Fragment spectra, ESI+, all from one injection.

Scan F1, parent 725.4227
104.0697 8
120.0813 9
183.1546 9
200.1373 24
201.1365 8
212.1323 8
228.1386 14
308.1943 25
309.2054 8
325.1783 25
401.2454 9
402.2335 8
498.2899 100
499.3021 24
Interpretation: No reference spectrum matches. No formula scored well. By mass alone: 120.0813 C8H10N+, 104.0697 C4H10NO2+. RT 3.2 min.

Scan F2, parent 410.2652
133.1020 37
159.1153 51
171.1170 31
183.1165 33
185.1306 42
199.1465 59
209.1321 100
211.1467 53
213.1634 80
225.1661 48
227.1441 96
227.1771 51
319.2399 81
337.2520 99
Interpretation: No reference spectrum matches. No formula scored well. By mass alone: 171.1170 C13H15+. RT 4.5 min.

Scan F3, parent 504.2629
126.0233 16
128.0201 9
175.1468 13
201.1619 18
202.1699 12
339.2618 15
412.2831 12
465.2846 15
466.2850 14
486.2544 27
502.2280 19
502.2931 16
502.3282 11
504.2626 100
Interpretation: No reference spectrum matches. No formula scored well. Losses from the precursor: H2O to 486.2544. RT 4.7 min.

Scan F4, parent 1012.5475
146.9815 40 C2H5NaO4P+
625.5256 19
737.5070 12
749.5037 40
750.5059 22
790.5367 10
796.5475 10
796.5971 17
808.5874 100
809.5045 11
809.5646 45
809.5963 39
810.5918 15
876.5734 11
Interpretation: Best ion formula, uncertain: C53H84NNaO14P+. RT 8.8 min.
Ranked candidates for C53H84NO14P [M+Na]+: Ridaforolimus, COC1CC2CCC(C)C(O)(O2)C(=O)C(=O)N2CCCCC2C(=O)OC(C(C)CC2CCC(OP(C)(C)=O)C(OC)C2)CC(=O)C(C)C=C(C)C(O)C(OC)C(=O)C(C)CC(C)C=CC=CC=C1C (47%); other (53%)

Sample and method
Source given for the study: animalia
MS platform: maXis
Preparation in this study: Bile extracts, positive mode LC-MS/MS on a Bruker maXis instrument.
Method: positive mode LC-MS/MS, maXis
Material: bile
Title: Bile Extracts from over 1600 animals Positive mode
